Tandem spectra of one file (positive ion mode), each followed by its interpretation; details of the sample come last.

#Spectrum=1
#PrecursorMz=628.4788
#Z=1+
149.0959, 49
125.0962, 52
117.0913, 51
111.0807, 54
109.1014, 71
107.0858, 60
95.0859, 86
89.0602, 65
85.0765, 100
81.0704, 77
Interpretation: Ion C35H66NO8+, likely [M+NH4]+ of C35H62O8; structure open. Confidence 0.93. Elutes at 5.9 min.
Peak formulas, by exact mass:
- 81.0704 C6H9+
- 95.0859 C7H11+
- 107.0858 C8H11+
- 109.1014 C8H13+
- 111.0807 C7H11O+
- 117.0913 C6H13O2+

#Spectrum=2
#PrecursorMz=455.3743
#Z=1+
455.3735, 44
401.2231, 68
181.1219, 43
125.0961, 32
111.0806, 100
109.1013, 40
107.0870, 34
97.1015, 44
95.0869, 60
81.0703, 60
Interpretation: Low-mass fragments fit 111.0806 C7H11O+, 109.1013 C8H13+, 97.1015 C7H13+, 81.0703 C6H9+. Elutes at 5.9 min.

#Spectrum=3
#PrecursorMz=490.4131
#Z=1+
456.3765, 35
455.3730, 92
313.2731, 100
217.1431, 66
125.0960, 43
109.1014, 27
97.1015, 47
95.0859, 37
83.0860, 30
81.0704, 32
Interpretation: Low-mass fragments fit 109.1014 C8H13+, 97.1015 C7H13+, 95.0859 C7H11+, 83.0860 C6H11+, 81.0704 C6H9+. Elutes at 5.9 min.

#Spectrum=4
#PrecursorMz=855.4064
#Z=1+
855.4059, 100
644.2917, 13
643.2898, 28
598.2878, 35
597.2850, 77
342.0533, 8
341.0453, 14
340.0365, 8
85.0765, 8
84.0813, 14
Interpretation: Low-mass fragments fit 85.0765 C4H9N2+, 84.0813 C5H10N+. Commonly read as 84.0813 (lysine or pipecolate immonium), though other structures fit. Elutes at 5.9 min.

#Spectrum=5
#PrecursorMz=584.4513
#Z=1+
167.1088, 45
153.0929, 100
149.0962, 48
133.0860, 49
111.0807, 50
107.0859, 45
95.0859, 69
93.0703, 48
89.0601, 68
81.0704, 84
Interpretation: The ion is C33H62NO7+. Confidence 0.93. Elutes at 6.0 min.
Peak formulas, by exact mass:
- 81.0704 C6H9+
- 93.0703 C7H9+
- 95.0859 C7H11+
- 107.0859 C8H11+
- 111.0807 C7H11O+

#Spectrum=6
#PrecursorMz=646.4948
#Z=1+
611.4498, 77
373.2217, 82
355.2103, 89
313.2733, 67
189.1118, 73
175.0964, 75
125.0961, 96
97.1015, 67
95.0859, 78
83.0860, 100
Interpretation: Low-mass fragments fit 97.1015 C7H13+, 95.0859 C7H11+, 83.0860 C6H11+. Elutes at 6.0 min.

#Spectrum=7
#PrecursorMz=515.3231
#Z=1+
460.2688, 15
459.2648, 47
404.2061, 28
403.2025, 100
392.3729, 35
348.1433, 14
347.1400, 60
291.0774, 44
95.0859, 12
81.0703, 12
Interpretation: The ion is C24H51O9S+. This scan alone may not settle the call. Elutes at 6.0 min.

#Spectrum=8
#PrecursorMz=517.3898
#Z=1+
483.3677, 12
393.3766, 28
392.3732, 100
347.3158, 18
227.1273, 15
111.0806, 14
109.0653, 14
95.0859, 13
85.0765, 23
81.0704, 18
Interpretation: Low-mass fragments fit 111.0806 C7H11O+, 109.0653 C7H9O+, 95.0859 C7H11+, 85.0765 C4H9N2+, 81.0704 C6H9+. Elutes at 6.0 min.

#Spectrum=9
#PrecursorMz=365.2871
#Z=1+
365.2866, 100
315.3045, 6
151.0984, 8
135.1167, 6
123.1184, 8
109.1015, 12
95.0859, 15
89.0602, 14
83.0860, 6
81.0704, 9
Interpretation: Low-mass fragments fit 135.1167 C10H15+, 109.1015 C8H13+, 95.0859 C7H11+, 89.0602 C4H9O2+, 83.0860 C6H11+, 81.0704 C6H9+. Commonly read as 89.0602 (polyethylene glycol unit), though other structures fit. Elutes at 6.0 min.

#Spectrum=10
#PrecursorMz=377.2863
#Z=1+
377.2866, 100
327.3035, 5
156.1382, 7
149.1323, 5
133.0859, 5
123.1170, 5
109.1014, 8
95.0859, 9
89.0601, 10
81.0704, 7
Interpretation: Low-mass fragments fit 156.1382 C9H18NO+, 149.1323 C11H17+, 123.1170 C9H15+, 109.1014 C8H13+, 95.0859 C7H11+, 89.0601 C4H9O2+, 81.0704 C6H9+. Commonly read as 89.0601 (polyethylene glycol unit), though other structures fit. Elutes at 6.0 min.

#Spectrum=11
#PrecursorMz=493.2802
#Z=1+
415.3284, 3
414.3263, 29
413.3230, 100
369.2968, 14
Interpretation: Likely CCCCCCCCCCCCCCOCCOCCOCCOCCOS(=O)(=O)O or a close isomer (C22H46O8S, [M+Na]+). Confidence 0.74. Elutes at 6.0 min.
Candidates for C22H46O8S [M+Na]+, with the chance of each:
- CCCCCCCCCCCCCCOCCOCCOCCOCCOS(=O)(=O)O: 0.74
- something else: 0.26
Peak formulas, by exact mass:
- 369.2968 C20H42NaO4+
- 413.3230 C22H46NaO5+ loss of SO3

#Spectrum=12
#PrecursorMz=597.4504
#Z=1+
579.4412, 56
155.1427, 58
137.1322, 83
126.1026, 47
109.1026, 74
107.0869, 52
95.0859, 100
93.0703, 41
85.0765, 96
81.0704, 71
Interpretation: Tentative composition C38H61O5+. Another ion of the same compound would help confirm this. Confidence 0.84. Elutes at 6.1 min.
Peak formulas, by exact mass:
- 81.0704 C6H9+
- 93.0703 C7H9+
- 95.0859 C7H11+
- 137.1322 C10H17+
- 155.1427 C10H19O+
- 579.4412 C38H59O4+ loss of H2O

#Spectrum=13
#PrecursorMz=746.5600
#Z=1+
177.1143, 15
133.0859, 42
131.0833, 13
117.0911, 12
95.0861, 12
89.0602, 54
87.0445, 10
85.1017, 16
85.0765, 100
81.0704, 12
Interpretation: Ion C37H80NO13+, likely [M+NH4]+ of C37H76O13; structure open. This scan alone may not settle the call. Confidence 0.71. Elutes at 6.1 min.
Candidates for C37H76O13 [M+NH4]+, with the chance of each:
- CCCCCCCCCCCCCOCCOCCOCCOCCOCCOCCOCCOCCOCCOCCOCCOCCO: 0.27
- CC(C)CCCCCCCCCCOCCOCCOCCOCCOCCOCCOCCOCCOCCOCCOCCOCCO: 0.03
- something else: 0.70
Peak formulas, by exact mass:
- 81.0704 C6H9+
- 85.1017 C6H13+
- 87.0445 C4H7O2+
- 89.0602 C4H9O2+
- 95.0861 C7H11+
- 117.0911 C6H13O2+
- 177.1143 C11H15NO+•

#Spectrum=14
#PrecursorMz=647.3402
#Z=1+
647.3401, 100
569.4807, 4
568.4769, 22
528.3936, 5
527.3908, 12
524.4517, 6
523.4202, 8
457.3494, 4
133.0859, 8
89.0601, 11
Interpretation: Low-mass fragments fit 89.0601 C4H9O2+. Commonly read as 89.0601 (polyethylene glycol unit), though other structures fit. Elutes at 6.1 min.

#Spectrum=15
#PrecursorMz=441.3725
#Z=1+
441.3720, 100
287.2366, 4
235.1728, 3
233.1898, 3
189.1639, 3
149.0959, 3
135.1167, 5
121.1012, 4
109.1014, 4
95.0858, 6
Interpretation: Likely 11-oxo-alpha-amyrin, CC1CCC2(C)CCC3(C)C(=CC(=O)C4C5(C)CCC(O)C(C)(C)C5CCC43C)C2C1C or a close isomer (C30H48O2, [M+H]+). Confidence 0.84. Elutes at 6.1 min.
Candidates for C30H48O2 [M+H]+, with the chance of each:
- 11-oxo-beta-amyrin, CC1(C)CCC2(C)CCC3(C)C(=CC(=O)C4C5(C)CCC(O)C(C)(C)C5CCC43C)C2C1: 0.28
- 11-oxo-alpha-amyrin, CC1CCC2(C)CCC3(C)C(=CC(=O)C4C5(C)CCC(O)C(C)(C)C5CCC43C)C2C1C: 0.17
- something else: 0.55
Peak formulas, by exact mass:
- 95.0858 C7H11+
- 109.1014 C8H13+
- 135.1167 C10H15+
- 189.1639 C14H21+
- 233.1898 C16H25O+
- 287.2366 C20H31O+
- 441.3720 precursor

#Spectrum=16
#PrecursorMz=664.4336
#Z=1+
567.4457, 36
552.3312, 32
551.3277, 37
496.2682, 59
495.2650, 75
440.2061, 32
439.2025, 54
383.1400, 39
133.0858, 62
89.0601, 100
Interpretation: Low-mass fragments fit 89.0601 C4H9O2+. Commonly read as 89.0601 (polyethylene glycol unit), though other structures fit. Elutes at 6.1 min.

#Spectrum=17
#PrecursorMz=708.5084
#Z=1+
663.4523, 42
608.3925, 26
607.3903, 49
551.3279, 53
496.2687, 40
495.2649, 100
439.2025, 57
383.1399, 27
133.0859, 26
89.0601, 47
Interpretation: Precursor loses C2H7N to 663.4523. Low-mass fragments fit 89.0601 C4H9O2+. Commonly read as 89.0601 (polyethylene glycol unit), though other structures fit. Elutes at 6.1 min.

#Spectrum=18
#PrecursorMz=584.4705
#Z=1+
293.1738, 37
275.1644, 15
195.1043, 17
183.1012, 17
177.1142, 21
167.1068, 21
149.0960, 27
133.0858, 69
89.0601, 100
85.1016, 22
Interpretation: Tentative composition C30H66NO9+. This scan alone may not settle the call. Confidence 0.89. Elutes at 6.1 min.
Peak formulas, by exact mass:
- 85.1016 C6H13+
- 89.0601 C4H9O2+
- 167.1068 C10H15O2+
- 177.1142 C11H15NO+•
- 183.1012 C10H15O3+
- 275.1644 C17H23O3+
- 293.1738 C17H25O4+

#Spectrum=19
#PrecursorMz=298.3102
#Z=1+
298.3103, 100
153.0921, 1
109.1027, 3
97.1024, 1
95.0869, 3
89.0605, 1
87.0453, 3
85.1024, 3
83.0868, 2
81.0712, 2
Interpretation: The ion is C19H40NO+. Elutes at 6.1 min.

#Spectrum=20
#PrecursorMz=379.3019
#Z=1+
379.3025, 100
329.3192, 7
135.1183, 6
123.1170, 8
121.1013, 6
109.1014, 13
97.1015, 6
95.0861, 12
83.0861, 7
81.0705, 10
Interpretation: Low-mass fragments fit 123.1170 C9H15+, 109.1014 C8H13+, 97.1015 C7H13+, 95.0861 C7H11+. Elutes at 6.2 min.

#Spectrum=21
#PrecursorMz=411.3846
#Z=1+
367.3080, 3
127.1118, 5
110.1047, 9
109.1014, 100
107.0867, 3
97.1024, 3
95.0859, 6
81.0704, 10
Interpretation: Ion C26H51O3+, likely [M+H]+ of C26H50O3; structure open. This scan alone may not settle the call. Confidence 0.71. Elutes at 6.2 min.
Peak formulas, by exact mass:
- 81.0704 C6H9+
- 95.0859 C7H11+
- 109.1014 C8H13+
- 127.1118 C8H15O+

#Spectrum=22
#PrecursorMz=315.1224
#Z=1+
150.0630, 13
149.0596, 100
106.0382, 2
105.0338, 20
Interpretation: Likely Diethylene glycol dibenzoate, O=C(OCCOCCOC(=O)c1ccccc1)c1ccccc1 or a close isomer (C18H18O5, [M+H]+). Confidence 0.89. Elutes at 6.3 min.
Candidates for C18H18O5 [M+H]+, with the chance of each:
- Diethylene glycol dibenzoate, O=C(OCCOCCOC(=O)c1ccccc1)c1ccccc1: 0.42
- something else: 0.58
Peak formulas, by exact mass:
- 105.0338 C7H5O+
- 149.0596 C9H9O2+

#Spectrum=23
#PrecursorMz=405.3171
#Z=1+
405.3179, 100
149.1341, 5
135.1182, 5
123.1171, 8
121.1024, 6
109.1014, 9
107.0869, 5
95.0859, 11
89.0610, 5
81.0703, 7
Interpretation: Low-mass fragments fit 123.1171 C9H15+, 109.1014 C8H13+, 95.0859 C7H11+, 81.0703 C6H9+. Elutes at 6.3 min.

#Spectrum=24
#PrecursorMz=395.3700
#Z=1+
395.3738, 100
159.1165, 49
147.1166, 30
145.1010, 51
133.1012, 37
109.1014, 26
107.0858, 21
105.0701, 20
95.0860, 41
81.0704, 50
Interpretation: Low-mass fragments fit 159.1165 C12H15+, 147.1166 C11H15+, 145.1010 C11H13+, 109.1014 C8H13+, 107.0858 C8H11+, 105.0701 C8H9+, 95.0860 C7H11+, 81.0704 C6H9+. Elutes at 6.3 min.

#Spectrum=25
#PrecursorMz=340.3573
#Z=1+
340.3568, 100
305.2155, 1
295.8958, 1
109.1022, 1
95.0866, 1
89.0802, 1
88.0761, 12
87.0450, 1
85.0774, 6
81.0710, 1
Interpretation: Tentative composition C22H46NO+. This scan alone may not settle the call. Confidence 0.73. Elutes at 6.3 min.
Candidates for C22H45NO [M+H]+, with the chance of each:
- Docosanamide, CCCCCCCCCCCCCCCCCCCCCC(N)=O: 0.09
- 4-octadecylmorpholine, CCCCCCCCCCCCCCCCCCN1CCOCC1: 0.04
- something else: 0.87
Peak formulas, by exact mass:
- 88.0761 C4H10NO+
- 340.3568 precursor

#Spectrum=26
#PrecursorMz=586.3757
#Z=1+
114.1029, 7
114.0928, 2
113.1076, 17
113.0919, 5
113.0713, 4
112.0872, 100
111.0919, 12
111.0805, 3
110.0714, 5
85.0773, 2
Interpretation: Low-mass fragments fit 114.1029 C5H12N3+, 113.1076 C6H13N2+, 112.0872 C5H10N3+, 111.0919 C6H11N2+. Elutes at 6.5 min.

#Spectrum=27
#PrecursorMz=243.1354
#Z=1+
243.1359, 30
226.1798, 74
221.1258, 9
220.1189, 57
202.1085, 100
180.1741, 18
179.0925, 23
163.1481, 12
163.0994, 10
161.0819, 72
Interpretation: The ion is C12H15N6+. Another ion of the same compound would help confirm this. Elutes at 6.6 min.

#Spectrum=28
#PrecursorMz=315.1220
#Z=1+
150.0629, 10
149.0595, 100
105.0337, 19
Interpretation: Likely Diethylene glycol dibenzoate, O=C(OCCOCCOC(=O)c1ccccc1)c1ccccc1 or a close isomer (C18H18O5, [M+H]+). Confidence 0.89. Elutes at 6.8 min.
Candidates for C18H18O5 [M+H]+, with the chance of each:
- Diethylene glycol dibenzoate, O=C(OCCOCCOC(=O)c1ccccc1)c1ccccc1: 0.42
- something else: 0.58
Peak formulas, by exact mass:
- 105.0337 C7H5O+
- 149.0595 C9H9O2+

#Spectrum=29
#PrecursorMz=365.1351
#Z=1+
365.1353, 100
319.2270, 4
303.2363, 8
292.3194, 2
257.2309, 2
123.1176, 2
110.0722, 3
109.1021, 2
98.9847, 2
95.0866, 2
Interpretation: Tentative composition C20H22NaO5+. This scan alone may not settle the call. Elutes at 7.3 min.

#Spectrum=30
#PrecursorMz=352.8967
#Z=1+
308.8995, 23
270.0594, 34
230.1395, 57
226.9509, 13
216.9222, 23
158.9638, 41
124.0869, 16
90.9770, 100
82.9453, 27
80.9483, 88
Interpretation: Reads as salt cluster ion (C4H4O8ClNa6+). Confidence 0.90. Elutes at 7.8 min.

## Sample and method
Listed for the study as a whole: Homo sapiens, environmental samples
Acquired on: Orbitrap (Q-Exactive)
Study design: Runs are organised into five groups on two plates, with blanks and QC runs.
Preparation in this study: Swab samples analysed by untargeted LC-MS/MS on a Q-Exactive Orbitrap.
Material: swab
Repository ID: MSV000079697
